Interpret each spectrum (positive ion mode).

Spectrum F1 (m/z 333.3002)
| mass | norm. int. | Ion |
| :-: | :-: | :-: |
| 81.070 | 53 | C6H9+ |
| 83.086 | 33 |  |
| 85.102 | 292 | C6H13+ |
| 89.060 | 999 |  |
| 90.063 | 48 |  |
| 91.055 | 45 | C7H7+ |
| 93.070 | 38 |  |
| 95.086 | 63 | C7H11+ |
| 97.102 | 24 |  |
| 107.071 | 66 | C4H11O3+ |
| 107.086 | 33 |  |
| 109.101 | 43 | C8H13+ |
| 119.086 | 31 |  |
| 121.101 | 24 |  |
| 123.117 | 24 |  |
| 133.086 | 196 |  |
| 151.096 | 500 | C6H15O4+ |
| 152.100 | 43 |  |
-> Tentatively 2-[2-(2-tridecoxyethoxy)ethoxy]ethanol, CCCCCCCCCCCCCOCCOCCOCCO or a related isomer (C19H40O4, [M+H]+). Likely class: Organooxygen compounds. Observed at 337 s.
Ranked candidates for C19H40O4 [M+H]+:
- 2-[2-(2-tridecoxyethoxy)ethoxy]ethanol, CCCCCCCCCCCCCOCCOCCOCCO, p=62%
- 2-[2-[2-(11-methyldodecoxy)ethoxy]ethoxy]ethanol, CC(C)CCCCCCCCCCOCCOCCOCCO, p=4%
- not listed, p=34%

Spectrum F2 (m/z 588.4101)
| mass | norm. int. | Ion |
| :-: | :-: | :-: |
| 85.102 | 70 | C6H13+ |
| 87.045 | 999 | C4H7O2+ |
| 88.048 | 46 |  |
| 89.060 | 171 |  |
| 121.065 | 82 | C8H9O+ |
| 131.070 | 53 | C6H11O3+ |
| 133.086 | 115 |  |
| 147.080 | 29 |  |
| 165.091 | 58 | C10H13O2+ |
| 175.097 | 24 |  |
| 177.112 | 34 |  |
| 209.117 | 23 |  |
| 219.122 | 21 |  |
| 247.205 | 60 | C17H27O+ |
| 291.231 | 81 | C19H31O2+ |
| 359.206 | 24 |  |
| 588.411 | 80 | C31H58NO9+ precursor |
-> [M+NH4]+ of C31H54O9; best candidate, uncertain: CCCCCCCCCc1ccc(OCCOCCOCCOCCOCCOCCOCCOC(C)=O)cc1. Likely class: Phenol ethers. Observed at 338 s.
Ranked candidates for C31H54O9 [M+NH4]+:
- CCCCCCCCCc1ccc(OCCOCCOCCOCCOCCOCCOCCOC(C)=O)cc1, p=63%
- CCCCCCCCCc1ccc(OCCOCCOCCOCCOCCOCCOCCOCC=O)cc1, p=4%
- CCCCCCCCCc1ccc(OCCOCCOCCOCCOCCOCCOCCCC(=O)O)cc1, p=4%
- not listed, p=29%

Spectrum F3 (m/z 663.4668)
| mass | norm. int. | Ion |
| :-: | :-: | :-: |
| 81.070 | 16 | C6H9+ |
| 85.102 | 31 | C6H13+ |
| 87.045 | 46 | C4H7O2+ |
| 89.060 | 123 | C4H9O2+ |
| 95.086 | 17 | C7H11+ |
| 107.087 | 17 |  |
| 109.101 | 16 | C8H13+ |
| 117.091 | 20 | C6H13O2+ |
| 121.065 | 28 | C8H9O+ |
| 133.086 | 90 |  |
| 147.082 | 16 |  |
| 149.096 | 15 | C10H13O+ |
| 165.093 | 18 |  |
| 177.112 | 27 | C8H17O4+ |
| 184.073 | 26 | C9H12O4+• |
| 291.232 | 21 | C19H31O2+ |
| 319.263 | 16 |  |
| 663.468 | 999 | C33H68NaO11+ precursor |
-> Tentative composition C33H68NaO11+. This ion alone may not settle the call. Observed at 338 s.

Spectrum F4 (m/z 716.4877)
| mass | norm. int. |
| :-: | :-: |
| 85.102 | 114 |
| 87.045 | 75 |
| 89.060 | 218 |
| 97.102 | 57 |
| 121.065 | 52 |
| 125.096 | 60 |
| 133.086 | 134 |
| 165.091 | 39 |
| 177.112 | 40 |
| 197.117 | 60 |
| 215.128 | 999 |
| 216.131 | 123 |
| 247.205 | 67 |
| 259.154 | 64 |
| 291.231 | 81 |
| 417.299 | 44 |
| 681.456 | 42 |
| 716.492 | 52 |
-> Low-mass fragments fit 121.065 C8H9O+, 97.102 C7H13+, 89.060 C4H9O2+, 87.045 C4H7O2+, 85.102 C6H13+. Observed at 338 s.

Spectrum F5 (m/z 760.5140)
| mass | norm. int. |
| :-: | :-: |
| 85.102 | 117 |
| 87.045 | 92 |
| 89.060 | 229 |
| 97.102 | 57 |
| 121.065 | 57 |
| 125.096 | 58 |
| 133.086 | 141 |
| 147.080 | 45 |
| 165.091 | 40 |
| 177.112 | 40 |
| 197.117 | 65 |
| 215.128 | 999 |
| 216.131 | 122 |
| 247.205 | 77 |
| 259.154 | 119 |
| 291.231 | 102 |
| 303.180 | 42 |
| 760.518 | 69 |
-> Low-mass fragments fit 121.065 C8H9O+, 97.102 C7H13+, 89.060 C4H9O2+, 87.045 C4H7O2+, 85.102 C6H13+. Observed at 338 s.

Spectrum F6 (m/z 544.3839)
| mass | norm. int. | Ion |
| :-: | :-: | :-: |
| 85.102 | 61 | C6H13+ |
| 87.045 | 999 | C4H7O2+ |
| 88.048 | 49 |  |
| 89.060 | 151 |  |
| 121.065 | 91 | C8H9O+ |
| 131.070 | 35 |  |
| 133.086 | 110 |  |
| 147.080 | 24 |  |
| 165.091 | 67 | C10H13O2+ |
| 177.112 | 30 |  |
| 209.117 | 28 |  |
| 247.206 | 47 | C17H27O+ |
| 291.231 | 64 |  |
| 315.180 | 51 | C16H27O6+ |
| 544.384 | 56 | C29H54NO8+ precursor |
-> [M+NH4]+ of C29H50O8; best candidate, uncertain: CCCCCCCCCc1ccc(OCCOCCOCCOCCOCCOCCOC(C)=O)cc1. Likely class: Phenol ethers. Observed at 338 s.
Ranked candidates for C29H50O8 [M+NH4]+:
- CCCCCCCCCc1ccc(OCCOCCOCCOCCOCCOCCOC(C)=O)cc1, p=52%
- CCCCCCCCCc1ccc(OCCOCCOCCOCCOCCOCCCC(=O)O)cc1, p=6%
- CCCCCCCCCc1ccc(OCCOCCOCCOCCOCCOCCOCC=O)cc1, p=4%
- CCCCCCCCCc1ccc(OCCOCCOCCOCCOCCOCCC(=O)OC)cc1, p=3%
- not listed, p=35%

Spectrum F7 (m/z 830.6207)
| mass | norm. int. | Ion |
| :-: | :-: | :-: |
| 81.070 | 151 | C6H9+ |
| 85.102 | 67 | C6H13+ |
| 87.045 | 140 | C4H7O2+ |
| 89.060 | 274 | C4H9O2+ |
| 97.065 | 73 | C6H9O+ |
| 99.081 | 394 | C6H11O+ |
| 101.096 | 132 | C6H13O+ |
| 115.076 | 389 | C6H11O2+ |
| 117.091 | 210 | C6H13O2+ |
| 133.086 | 170 |  |
| 155.070 | 80 | C8H11O3+ |
| 157.122 | 999 | C9H17O2+ |
| 158.126 | 95 |  |
| 173.081 | 124 | C8H13O4+ |
| 175.133 | 83 | C9H19O3+ |
| 215.128 | 131 | C11H19O4+ |
| 215.167 | 95 |  |
| 269.247 | 306 | C17H33O2+ |
-> Tentative composition C42H88NO14+. This ion alone may not settle the call. Observed at 339 s.

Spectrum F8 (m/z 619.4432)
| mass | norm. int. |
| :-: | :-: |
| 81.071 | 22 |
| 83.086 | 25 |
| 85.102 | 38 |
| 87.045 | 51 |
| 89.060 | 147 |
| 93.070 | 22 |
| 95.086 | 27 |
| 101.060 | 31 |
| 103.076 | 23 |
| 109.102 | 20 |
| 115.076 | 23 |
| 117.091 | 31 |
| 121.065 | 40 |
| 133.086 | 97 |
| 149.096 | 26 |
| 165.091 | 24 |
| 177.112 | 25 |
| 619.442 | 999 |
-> Low-mass fragments fit 149.096 C10H13O+, 121.065 C8H9O+, 117.091 C6H13O2+, 115.076 C6H11O2+, 109.102 C8H13+, 103.076 C5H11O2+, 101.060 C5H9O2+, 95.086 C7H11+, 93.070 C7H9+, 89.060 C4H9O2+, 85.102 C6H13+, 83.086 C6H11+, 81.071 C6H9+. Observed at 340 s.

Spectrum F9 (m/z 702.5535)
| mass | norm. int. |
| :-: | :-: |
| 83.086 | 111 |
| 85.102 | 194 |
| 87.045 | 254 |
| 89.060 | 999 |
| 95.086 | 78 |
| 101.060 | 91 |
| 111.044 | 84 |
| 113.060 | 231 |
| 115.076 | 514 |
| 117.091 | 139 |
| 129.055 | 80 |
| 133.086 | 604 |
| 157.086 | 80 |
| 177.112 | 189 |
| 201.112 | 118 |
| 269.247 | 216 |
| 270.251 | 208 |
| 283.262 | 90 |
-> Low-mass fragments fit 157.086 C8H13O3+, 129.055 C6H9O3+, 117.091 C6H13O2+, 115.076 C6H11O2+, 113.060 C6H9O2+, 111.044 C6H7O2+, 101.060 C5H9O2+, 95.086 C7H11+, 89.060 C4H9O2+, 87.045 C4H7O2+, 85.102 C6H13+, 83.086 C6H11+. Formula candidates: C39H76NO9+, score 0.20. Observed at 341 s.

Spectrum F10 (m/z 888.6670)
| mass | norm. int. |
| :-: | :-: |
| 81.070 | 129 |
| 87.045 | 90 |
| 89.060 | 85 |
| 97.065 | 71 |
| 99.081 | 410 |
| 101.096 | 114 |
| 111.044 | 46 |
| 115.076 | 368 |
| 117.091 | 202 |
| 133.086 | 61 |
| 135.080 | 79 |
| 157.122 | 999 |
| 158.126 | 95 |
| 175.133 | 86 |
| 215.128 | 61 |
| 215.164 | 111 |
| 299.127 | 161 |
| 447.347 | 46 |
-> Low-mass fragments fit 157.122 C9H17O2+, 117.091 C6H13O2+, 115.076 C6H11O2+, 101.096 C6H13O+, 99.081 C6H11O+, 97.065 C6H9O+, 89.060 C4H9O2+, 87.045 C4H7O2+, 81.070 C6H9+. Observed at 342 s.

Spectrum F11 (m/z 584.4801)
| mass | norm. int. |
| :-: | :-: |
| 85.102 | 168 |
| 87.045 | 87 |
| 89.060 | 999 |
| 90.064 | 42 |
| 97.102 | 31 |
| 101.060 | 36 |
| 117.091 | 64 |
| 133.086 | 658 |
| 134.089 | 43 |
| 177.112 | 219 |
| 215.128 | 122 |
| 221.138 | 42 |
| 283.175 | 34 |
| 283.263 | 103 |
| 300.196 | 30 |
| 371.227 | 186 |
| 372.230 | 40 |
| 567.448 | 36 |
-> Low-mass fragments fit 117.091 C6H13O2+, 89.060 C4H9O2+, 87.045 C4H7O2+, 85.102 C6H13+. Observed at 342 s.

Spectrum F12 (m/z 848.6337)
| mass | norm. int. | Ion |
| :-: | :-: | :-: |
| 83.086 | 52 | C6H11+ |
| 85.102 | 163 | C6H13+ |
| 87.045 | 199 | C4H7O2+ |
| 89.060 | 999 | C4H9O2+ |
| 90.064 | 42 |  |
| 97.102 | 48 | C7H13+ |
| 115.076 | 61 | C6H11O2+ |
| 117.091 | 126 | C6H13O2+ |
| 127.076 | 50 | C7H11O2+ |
| 129.091 | 103 | C7H13O2+ |
| 131.070 | 53 | C6H11O3+ |
| 133.086 | 561 |  |
| 134.089 | 35 |  |
| 175.097 | 34 |  |
| 177.112 | 163 | C8H17O4+ |
| 215.128 | 103 | C11H19O4+ |
| 221.138 | 37 |  |
| 285.279 | 42 | C18H37O2+ |
-> Ion C42H90NO15+, likely [M+NH4]+ of C42H86O15; structure open. Likely class: Organooxygen compounds. Observed at 343 s.
Ranked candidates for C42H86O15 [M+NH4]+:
- CCCCCCCCCCCCCCOCCOCCOCCOCCOCCOCCOCCOCCOCCOCCOCCOCCOCCOCCO, p=47%
- not listed, p=53%

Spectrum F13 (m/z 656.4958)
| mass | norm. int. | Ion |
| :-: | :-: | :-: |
| 81.070 | 27 |  |
| 85.102 | 46 | C6H13+ |
| 87.045 | 89 | C4H7O2+ |
| 89.060 | 331 | C4H9O2+ |
| 103.076 | 32 |  |
| 115.076 | 116 | C6H11O2+ |
| 117.091 | 40 | C6H13O2+ |
| 133.086 | 212 |  |
| 177.112 | 61 | C8H17O4+ |
| 199.133 | 28 |  |
| 201.112 | 27 |  |
| 243.159 | 31 |  |
| 255.232 | 140 | C16H31O2+ |
| 256.235 | 28 |  |
| 269.247 | 999 | C17H33O2+ |
| 270.251 | 201 |  |
| 283.263 | 70 | C18H35O2+ |
| 576.416 | 30 |  |
-> Ion C33H70NO11+, likely [M+NH4]+ of C33H66O11; structure open. Likely class: Fatty Acyls. Observed at 343 s.
Ranked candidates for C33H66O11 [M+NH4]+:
- CCCCCCCCCCCCCCC(=O)OCCOCCOCCOCCOCCOCCOCCOCCOCCO (in silico), p=16%
- CC(C)CCCCCCCCCCCC(=O)OCCOCCOCCOCCOCCOCCOCCOCCOCCO (in silico), p=3%
- not listed, p=81%

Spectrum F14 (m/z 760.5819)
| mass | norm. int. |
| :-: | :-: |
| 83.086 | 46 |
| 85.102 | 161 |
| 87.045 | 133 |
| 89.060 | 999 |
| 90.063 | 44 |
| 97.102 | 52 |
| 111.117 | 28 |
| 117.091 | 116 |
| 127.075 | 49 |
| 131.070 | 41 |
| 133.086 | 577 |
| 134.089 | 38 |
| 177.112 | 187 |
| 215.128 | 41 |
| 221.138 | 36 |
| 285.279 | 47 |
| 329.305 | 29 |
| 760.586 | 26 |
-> Low-mass fragments fit 117.091 C6H13O2+, 97.102 C7H13+, 89.060 C4H9O2+, 87.045 C4H7O2+, 85.102 C6H13+. Observed at 343 s.

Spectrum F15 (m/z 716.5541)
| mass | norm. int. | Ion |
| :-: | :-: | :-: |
| 83.086 | 40 | C6H11+ |
| 85.102 | 154 | C6H13+ |
| 87.045 | 107 | C4H7O2+ |
| 89.060 | 999 | C4H9O2+ |
| 90.064 | 46 |  |
| 97.102 | 48 | C7H13+ |
| 111.117 | 28 |  |
| 117.091 | 89 | C6H13O2+ |
| 127.075 | 38 |  |
| 131.070 | 36 |  |
| 133.086 | 561 |  |
| 134.089 | 42 |  |
| 177.112 | 190 | C8H17O4+ |
| 221.138 | 35 |  |
| 285.278 | 54 | C18H37O2+ |
| 329.305 | 30 |  |
| 699.524 | 32 |  |
| 716.558 | 32 | C36H78NO12+ precursor |
-> Ion C36H78NO12+, likely [M+NH4]+ of C36H74O12; structure open. Likely class: Organooxygen compounds. Observed at 344 s.
Ranked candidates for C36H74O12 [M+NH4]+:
- CCCCCCCCCCCCCCOCCOCCOCCOCCOCCOCCOCCOCCOCCOCCOCCO, p=46%
- not listed, p=54%

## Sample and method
Source given for the study: environmental samples
Instrument: Q Exactive
Preparation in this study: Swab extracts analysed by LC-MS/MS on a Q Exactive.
Study design: The design compares surface locations and body sites by untargeted metabolomics.
Sample: material: car surface swab
Title: MS Human habitat Group 3
Accession: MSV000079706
